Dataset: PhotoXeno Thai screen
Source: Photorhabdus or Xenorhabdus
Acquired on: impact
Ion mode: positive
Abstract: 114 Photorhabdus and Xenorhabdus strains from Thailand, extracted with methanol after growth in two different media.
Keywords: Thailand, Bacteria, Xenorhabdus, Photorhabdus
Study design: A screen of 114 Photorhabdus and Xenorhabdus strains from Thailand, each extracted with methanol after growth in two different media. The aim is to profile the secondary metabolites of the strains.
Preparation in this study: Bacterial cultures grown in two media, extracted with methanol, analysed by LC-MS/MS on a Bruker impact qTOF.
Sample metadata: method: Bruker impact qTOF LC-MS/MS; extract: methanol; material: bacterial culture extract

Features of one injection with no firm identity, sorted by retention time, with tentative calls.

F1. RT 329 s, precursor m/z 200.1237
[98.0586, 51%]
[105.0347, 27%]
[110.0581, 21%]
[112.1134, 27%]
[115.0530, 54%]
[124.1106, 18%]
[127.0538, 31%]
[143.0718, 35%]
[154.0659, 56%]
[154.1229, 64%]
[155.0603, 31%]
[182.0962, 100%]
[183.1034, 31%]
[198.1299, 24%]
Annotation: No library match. No confident formula.

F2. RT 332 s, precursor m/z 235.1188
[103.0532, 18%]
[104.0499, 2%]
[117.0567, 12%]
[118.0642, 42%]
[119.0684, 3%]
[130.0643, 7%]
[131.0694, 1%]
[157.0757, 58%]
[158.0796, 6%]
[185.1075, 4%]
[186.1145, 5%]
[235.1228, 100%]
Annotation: Ion formula probably C16H15N2+. (p = 0.72).
Peak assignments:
m/z 235.1228 C16H15N2+ (precursor)
m/z 185.1075 C12H13N2+ (C4H2 lost)
m/z 157.0757 C10H9N2+ (C6H6 lost)
m/z 130.0643 C9H8N+
m/z 118.0642 C8H8N+
m/z 103.0532 C8H7+

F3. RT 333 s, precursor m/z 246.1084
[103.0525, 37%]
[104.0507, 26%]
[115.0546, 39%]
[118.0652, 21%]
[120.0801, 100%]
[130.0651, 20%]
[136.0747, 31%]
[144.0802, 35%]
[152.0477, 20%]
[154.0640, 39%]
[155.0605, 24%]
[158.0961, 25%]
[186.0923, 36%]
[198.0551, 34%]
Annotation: Ion formula C12H17NNaO3+; adduct and structure open. A better scan would help confirm this. (p = 0.91).
Peak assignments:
m/z 186.0923 C12H12NO+ (H5NaO2 lost)
m/z 158.0961 C11H12N+ (CH5NaO3 lost)
m/z 154.0640 C11H8N+ (CH9NaO3 lost)
m/z 136.0747 C8H10NO+
m/z 130.0651 C9H8N+
m/z 120.0801 C8H10N+
m/z 118.0652 C8H8N+
m/z 115.0546 C9H7+
m/z 104.0507 C7H6N+

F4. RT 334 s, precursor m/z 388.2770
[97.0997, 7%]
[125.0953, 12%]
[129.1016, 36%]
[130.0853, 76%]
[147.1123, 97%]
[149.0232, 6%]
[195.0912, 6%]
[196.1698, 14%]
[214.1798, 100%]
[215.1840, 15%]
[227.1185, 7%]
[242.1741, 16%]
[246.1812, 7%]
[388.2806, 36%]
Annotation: Ion C19H38N3O5+, likely [M+H]+ of C19H37N3O5; structure open. A better scan would help confirm this. (p = 0.77).
Candidates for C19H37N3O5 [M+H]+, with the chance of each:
CCCCCC(O)CC(=O)NC(C(=O)NC(CCCCN)C(=O)O)C(C)C (in silico) 14%
something else 86%
Peak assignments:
m/z 388.2806 C19H38N3O5+ (precursor)
m/z 242.1741 C13H24NO3+
m/z 214.1798 C12H24NO2+
m/z 196.1698 C12H22NO+
m/z 195.0912 C13H11N2+
m/z 149.0232 C8H5O3+
m/z 147.1123 C6H15N2O2+
m/z 130.0853 C6H12NO2+
m/z 129.1016 C6H13N2O+
m/z 125.0953 C8H13O+
m/z 97.0997 C7H13+

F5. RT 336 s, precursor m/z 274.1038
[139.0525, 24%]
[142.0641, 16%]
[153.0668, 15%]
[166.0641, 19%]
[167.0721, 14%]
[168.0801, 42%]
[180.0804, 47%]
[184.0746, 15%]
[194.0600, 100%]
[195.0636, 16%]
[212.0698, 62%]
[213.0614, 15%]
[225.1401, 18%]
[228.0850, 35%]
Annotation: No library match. Ranked ion formulas (unconfirmed): C15H16NO4+ (74% of fragment height). Neutral losses: C5H8O4 to 142.0641.

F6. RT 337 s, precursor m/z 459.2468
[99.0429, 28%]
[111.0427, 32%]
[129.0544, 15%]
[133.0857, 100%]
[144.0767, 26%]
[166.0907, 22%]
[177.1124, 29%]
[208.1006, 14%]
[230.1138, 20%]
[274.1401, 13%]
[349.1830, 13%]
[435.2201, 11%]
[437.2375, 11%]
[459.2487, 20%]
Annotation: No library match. Ranked ion formulas (unconfirmed): C25H35N2O6+ (83% of fragment height).

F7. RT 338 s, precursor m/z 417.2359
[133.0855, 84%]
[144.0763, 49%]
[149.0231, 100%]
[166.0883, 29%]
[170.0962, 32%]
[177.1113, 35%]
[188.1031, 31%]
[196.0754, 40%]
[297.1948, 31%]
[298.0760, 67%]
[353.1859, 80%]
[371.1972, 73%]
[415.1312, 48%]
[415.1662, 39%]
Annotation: Ion C23H33N2O5+, likely [M+H]+ of C23H32N2O5; structure open. A better scan would help confirm this. (p = 0.71).
Peak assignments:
m/z 371.1972 C21H27N2O4+ (C2H6O lost)
m/z 353.1859 C21H25N2O3+ (C2H8O2 lost)
m/z 297.1948 C19H25N2O+
m/z 196.0754 C13H10NO+
m/z 170.0962 C12H12N+
m/z 149.0231 C8H5O3+

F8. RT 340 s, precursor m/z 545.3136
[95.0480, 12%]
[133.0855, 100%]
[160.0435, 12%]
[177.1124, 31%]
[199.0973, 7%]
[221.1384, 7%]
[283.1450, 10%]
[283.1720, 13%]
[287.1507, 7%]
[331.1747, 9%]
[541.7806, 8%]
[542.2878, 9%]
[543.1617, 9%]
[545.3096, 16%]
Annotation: Ion formula probably C24H49O13+. (p = 0.53).
Peak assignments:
m/z 545.3096 C24H49O13+ (precursor)
m/z 283.1720 C12H27O7+
m/z 283.1450 C22H19+
m/z 221.1384 C10H21O5+
m/z 199.0973 C10H15O4+
m/z 177.1124 C8H17O4+
m/z 133.0855 C6H13O3+
m/z 95.0480 C6H7O+

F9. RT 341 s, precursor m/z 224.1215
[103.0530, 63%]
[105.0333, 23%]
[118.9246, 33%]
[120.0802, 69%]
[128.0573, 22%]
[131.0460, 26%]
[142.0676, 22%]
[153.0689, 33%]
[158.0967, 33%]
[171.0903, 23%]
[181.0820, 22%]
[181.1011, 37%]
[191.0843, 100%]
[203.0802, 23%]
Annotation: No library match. No confident formula.

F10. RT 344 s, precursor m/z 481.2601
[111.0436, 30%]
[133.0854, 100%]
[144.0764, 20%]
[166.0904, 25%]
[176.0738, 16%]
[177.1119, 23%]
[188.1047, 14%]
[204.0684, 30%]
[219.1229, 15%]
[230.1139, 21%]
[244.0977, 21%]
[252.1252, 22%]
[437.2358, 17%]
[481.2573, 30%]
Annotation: [M+Na]+ of C20H42O11; best candidate, uncertain: decaethylene glycol, OCCOCCOCCOCCOCCOCCOCCOCCOCCOCCO. A better scan would help confirm this. (p = 0.65).
Candidates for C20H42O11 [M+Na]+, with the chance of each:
decaethylene glycol, OCCOCCOCCOCCOCCOCCOCCOCCOCCOCCO 65%
something else 35%
Peak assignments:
m/z 481.2573 C20H42NaO11+ (precursor)
m/z 219.1229 C10H19O5+
m/z 177.1119 C8H17O4+
m/z 133.0854 C6H13O3+
m/z 111.0436 C6H7O2+

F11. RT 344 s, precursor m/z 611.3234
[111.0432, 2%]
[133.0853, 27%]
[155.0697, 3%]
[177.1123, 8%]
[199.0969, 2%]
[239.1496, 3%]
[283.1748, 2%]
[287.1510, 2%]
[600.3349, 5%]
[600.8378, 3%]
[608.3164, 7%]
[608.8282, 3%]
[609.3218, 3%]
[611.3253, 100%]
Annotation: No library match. Ranked ion formulas (unconfirmed): C28H51O14+ (65% of fragment height).

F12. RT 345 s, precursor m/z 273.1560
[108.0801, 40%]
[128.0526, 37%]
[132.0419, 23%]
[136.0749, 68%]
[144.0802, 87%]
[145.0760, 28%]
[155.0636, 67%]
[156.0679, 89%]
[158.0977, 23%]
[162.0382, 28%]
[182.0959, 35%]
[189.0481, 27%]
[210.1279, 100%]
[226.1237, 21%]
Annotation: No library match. Ranked ion formulas (unconfirmed): C16H21N2O2+ (68% of fragment height).

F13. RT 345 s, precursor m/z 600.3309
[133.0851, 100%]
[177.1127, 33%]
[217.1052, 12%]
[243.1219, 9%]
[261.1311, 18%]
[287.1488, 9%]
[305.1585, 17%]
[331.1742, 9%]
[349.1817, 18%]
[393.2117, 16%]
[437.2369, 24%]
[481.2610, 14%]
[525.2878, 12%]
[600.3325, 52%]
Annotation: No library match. Ranked ion formulas (unconfirmed): C30H50NO11+ (89% of fragment height); C37H46NO6+ (89% of fragment height).

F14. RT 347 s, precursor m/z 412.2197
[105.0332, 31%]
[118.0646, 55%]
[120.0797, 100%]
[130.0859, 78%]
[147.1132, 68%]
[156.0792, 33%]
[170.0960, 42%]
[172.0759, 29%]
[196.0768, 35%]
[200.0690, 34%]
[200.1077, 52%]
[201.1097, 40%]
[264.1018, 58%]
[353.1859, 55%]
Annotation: Ion C23H30N3O4+, likely [M+H]+ of C23H29N3O4; structure open. Class: Carboxylic acids and derivatives. A better scan would help confirm this. (p = 0.87).
Peak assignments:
m/z 353.1859 C21H25N2O3+ (C2H5NO lost)
m/z 264.1018 C17H14NO2+
m/z 201.1097 C10H17O4+
m/z 200.1077 C13H14NO+
m/z 200.0690 C12H10NO2+
m/z 196.0768 C13H10NO+
m/z 172.0759 C11H10NO+
m/z 170.0960 C12H12N+
m/z 156.0792 C11H10N+
m/z 147.1132 C6H15N2O2+
m/z 130.0859 C6H12NO2+
m/z 120.0797 C8H10N+
m/z 118.0646 C8H8N+
m/z 105.0332 C7H5O+

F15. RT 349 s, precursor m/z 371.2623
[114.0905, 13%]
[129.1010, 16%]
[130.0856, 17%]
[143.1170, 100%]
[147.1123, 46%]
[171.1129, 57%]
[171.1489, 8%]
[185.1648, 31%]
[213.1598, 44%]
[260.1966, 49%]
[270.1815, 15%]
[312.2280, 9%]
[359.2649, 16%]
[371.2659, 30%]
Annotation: Ion formula probably C23H35N2O2+. A better scan would help confirm this. (p = 0.60).
Peak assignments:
m/z 371.2659 C23H35N2O2+ (precursor)
m/z 312.2280 C21H30NO+ (C2H5NO lost)
m/z 270.1815 C18H24NO+
m/z 260.1966 C17H26NO+
m/z 213.1598 C11H21N2O2+
m/z 185.1648 C10H21N2O+
m/z 171.1489 C9H19N2O+
m/z 171.1129 C8H15N2O2+
m/z 147.1123 C6H15N2O2+
m/z 143.1170 C7H15N2O+
m/z 130.0856 C6H12NO2+
m/z 129.1010 C6H13N2O+
m/z 114.0905 C6H12NO+

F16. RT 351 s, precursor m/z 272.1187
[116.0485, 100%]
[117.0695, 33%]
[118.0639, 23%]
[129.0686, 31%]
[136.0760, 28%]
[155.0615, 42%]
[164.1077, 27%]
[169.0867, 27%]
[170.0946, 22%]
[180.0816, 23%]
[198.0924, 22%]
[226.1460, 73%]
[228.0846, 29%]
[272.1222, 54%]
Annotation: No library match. Ranked ion formulas (unconfirmed): C15H18N3S+ (82% of fragment height). Top candidate: [M+H]+ of C15H17N3S. Assuming C15H18N3S+: fragments: 228.0846 C14H14NS+, 170.0946 C12H12N+, 155.0615 C7H11N2S+, 129.0686 C10H9+, 118.0639 C8H8N+, 117.0695 C9H9+, 116.0485 C8H6N+.

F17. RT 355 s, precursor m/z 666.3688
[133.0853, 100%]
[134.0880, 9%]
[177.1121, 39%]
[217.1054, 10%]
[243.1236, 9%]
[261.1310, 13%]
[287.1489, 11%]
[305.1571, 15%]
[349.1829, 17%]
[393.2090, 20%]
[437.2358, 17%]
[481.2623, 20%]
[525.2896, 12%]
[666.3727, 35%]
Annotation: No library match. Ranked ion formulas (unconfirmed): C31H56NO14+ (92% of fragment height).

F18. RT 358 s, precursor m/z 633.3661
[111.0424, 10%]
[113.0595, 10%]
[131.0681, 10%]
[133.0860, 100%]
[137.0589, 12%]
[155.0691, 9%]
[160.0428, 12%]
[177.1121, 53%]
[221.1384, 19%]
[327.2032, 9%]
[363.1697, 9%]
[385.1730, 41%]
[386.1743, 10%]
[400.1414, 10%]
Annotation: Ion formula probably C28H57O15+. A better scan would help confirm this. (p = 0.73).
Candidates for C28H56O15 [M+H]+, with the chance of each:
COC(=O)CCOCCOCCOCCOCCOCCOCCOCCOCCOCCOCCOCCOCCO 27%
CC(=O)OCCOCCOCCOCCOCCOCCOCCOCCOCCOCCOCCOCCOCCO 7%
something else 66%
Peak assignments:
m/z 327.2032 C14H31O8+
m/z 221.1384 C10H21O5+
m/z 177.1121 C8H17O4+
m/z 155.0691 C8H11O3+
m/z 137.0589 C8H9O2+
m/z 133.0860 C6H13O3+
m/z 131.0681 C6H11O3+
m/z 113.0595 C6H9O2+
m/z 111.0424 C6H7O2+

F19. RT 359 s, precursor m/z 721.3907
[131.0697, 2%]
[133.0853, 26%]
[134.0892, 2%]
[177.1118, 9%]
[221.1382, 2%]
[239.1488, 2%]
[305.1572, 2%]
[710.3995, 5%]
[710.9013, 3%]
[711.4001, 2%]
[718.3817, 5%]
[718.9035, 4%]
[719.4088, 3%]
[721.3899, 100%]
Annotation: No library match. Ranked ion formulas (unconfirmed): C42H57O10+ (63% of fragment height).

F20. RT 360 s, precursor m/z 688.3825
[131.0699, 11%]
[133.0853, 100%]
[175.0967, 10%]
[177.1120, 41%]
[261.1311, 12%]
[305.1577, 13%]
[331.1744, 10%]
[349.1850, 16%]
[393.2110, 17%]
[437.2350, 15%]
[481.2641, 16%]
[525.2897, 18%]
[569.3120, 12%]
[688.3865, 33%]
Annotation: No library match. Ranked ion formulas (unconfirmed): C34H58NO13+ (96% of fragment height); C41H54NO8+ (96% of fragment height).

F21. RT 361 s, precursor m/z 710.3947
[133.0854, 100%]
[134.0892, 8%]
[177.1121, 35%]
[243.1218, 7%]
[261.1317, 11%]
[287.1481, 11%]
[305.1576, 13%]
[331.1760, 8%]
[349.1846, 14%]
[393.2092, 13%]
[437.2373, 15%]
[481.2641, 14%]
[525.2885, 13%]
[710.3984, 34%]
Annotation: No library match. Ranked ion formulas (unconfirmed): C33H60NO15+ (92% of fragment height).

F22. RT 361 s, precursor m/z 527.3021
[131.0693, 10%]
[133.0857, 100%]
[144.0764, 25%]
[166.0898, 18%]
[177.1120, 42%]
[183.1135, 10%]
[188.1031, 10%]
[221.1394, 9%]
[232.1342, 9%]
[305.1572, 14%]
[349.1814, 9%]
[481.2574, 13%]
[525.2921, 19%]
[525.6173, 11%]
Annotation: Ion formula probably C24H47O12+. (p = 0.56).
Peak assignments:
m/z 481.2574 C22H41O11+ (C2H6O lost)
m/z 349.1814 C16H29O8+
m/z 305.1572 C14H25O7+
m/z 221.1394 C10H21O5+
m/z 177.1120 C8H17O4+
m/z 133.0857 C6H13O3+
m/z 131.0693 C6H11O3+

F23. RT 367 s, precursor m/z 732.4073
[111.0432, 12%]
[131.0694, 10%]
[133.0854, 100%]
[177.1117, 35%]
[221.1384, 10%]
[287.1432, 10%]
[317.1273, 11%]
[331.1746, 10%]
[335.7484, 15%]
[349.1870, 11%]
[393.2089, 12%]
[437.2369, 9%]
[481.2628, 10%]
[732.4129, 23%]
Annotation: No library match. Ranked ion formulas (unconfirmed): C36H62NO14+ (94% of fragment height).

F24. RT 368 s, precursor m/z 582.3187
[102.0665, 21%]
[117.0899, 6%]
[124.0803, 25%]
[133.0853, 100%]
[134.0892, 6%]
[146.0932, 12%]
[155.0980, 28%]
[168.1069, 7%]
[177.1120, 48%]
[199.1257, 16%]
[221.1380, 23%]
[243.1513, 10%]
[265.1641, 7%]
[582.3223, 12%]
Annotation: Ion formula probably C24H53ClNO12+. (p = 0.58).
Candidates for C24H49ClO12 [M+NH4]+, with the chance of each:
OCCOCCOCCOCCOCCOCCOCCOCCOCCOCCOCCOCCCl 50%
something else 50%
Peak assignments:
m/z 582.3223 C24H53ClNO12+ (precursor)
m/z 265.1641 C12H25O6+
m/z 243.1513 C14H24ClO+
m/z 221.1380 C10H21O5+
m/z 199.1257 C12H20Cl+
m/z 177.1120 C8H17O4+
m/z 133.0853 C6H13O3+
m/z 117.0899 C6H13O2+

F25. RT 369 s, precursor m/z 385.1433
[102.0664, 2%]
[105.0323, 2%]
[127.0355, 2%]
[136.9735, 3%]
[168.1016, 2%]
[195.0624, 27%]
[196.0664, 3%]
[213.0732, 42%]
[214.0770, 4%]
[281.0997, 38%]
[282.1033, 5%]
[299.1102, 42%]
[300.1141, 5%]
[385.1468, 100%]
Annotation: Likely CC(O)CC(=O)OC(C)CC(=O)OC(C)CC(=O)OC(C)CC(=O)O (C16H26O9, [M+Na]+). Class: Carboxylic acids and derivatives. (p = 0.77).
Candidates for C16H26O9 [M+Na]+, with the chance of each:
CC(O)CC(=O)OC(C)CC(=O)OC(C)CC(=O)OC(C)CC(=O)O 77%
something else 23%
Peak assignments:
m/z 385.1468 C16H26NaO9+ (precursor)
m/z 127.0355 C4H8NaO3+

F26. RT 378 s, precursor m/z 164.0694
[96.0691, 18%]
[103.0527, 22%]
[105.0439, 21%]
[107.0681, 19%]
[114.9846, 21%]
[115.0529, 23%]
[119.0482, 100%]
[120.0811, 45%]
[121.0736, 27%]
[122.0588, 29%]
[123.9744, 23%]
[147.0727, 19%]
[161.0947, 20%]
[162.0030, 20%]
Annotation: Ion formula probably C9H10NO2+. Much of the strong signal is not assigned to this ion.

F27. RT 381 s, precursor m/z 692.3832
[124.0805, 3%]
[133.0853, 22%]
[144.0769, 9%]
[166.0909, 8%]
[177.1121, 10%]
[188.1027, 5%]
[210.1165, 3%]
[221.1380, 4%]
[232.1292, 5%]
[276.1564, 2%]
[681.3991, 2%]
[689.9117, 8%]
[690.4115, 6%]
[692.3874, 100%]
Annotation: Ion formula probably C33H58NO14+. A better scan would help confirm this. (p = 0.79).
Peak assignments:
m/z 692.3874 C33H58NO14+ (precursor)
m/z 276.1564 C16H22NO3+
m/z 221.1380 C10H21O5+
m/z 177.1121 C8H17O4+
m/z 133.0853 C6H13O3+

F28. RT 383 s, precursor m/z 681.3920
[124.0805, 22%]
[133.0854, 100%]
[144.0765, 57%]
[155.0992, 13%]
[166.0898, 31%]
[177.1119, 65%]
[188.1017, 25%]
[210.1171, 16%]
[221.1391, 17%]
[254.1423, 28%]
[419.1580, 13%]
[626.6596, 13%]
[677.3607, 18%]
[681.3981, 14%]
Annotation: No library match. No confident formula.

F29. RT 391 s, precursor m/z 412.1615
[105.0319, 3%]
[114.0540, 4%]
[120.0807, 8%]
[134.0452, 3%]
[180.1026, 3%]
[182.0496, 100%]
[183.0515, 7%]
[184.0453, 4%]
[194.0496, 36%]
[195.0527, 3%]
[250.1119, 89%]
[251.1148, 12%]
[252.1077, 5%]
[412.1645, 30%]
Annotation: Ion C17H26N5O5S+, likely [M+H]+ of C17H25N5O5S; structure open. (p = 0.87).
Candidates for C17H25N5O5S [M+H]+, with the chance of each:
CSc1nc(NCC=C(C)C)c2ncn(C3OC(CO)C(O)C(O)C3O)c2n1 (in silico) 21%
something else 79%
Peak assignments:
m/z 412.1645 C17H26N5O5S+ (precursor)
m/z 252.1077 C10H14N5O3+
m/z 184.0453 C5H6N5O3+
m/z 120.0807 C8H10N+
m/z 114.0540 C5H8NO2+
